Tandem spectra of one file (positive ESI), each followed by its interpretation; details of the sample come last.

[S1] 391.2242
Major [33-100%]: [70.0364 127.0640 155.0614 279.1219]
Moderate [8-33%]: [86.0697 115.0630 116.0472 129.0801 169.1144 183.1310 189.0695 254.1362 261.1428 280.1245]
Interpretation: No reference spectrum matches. No formula scored well. Observed at 146 s.

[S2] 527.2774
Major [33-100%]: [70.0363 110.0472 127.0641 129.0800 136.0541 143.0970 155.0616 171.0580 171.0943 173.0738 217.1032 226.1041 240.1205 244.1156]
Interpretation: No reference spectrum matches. No formula scored well. Observed at 147 s.

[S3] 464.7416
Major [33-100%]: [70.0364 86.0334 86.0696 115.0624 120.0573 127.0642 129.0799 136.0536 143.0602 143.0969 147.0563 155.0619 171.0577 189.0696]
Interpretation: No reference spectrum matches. No formula scored well. Fragments with one fitting formula: 143.0602 C9H7N2+. Observed at 147 s.

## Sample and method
Organism or sample type: Staphylococcus sp.
Instrument: impact HD
Preparation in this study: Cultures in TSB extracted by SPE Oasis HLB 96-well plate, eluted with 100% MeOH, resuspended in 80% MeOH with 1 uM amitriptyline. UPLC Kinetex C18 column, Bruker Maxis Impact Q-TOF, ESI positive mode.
Medium: TSB
Material: culture extract of skin isolate
Extract: SPE HLB, 100% MeOH elution
Setting: human skin isolate
Study: Human Skin Microbiome Isolates
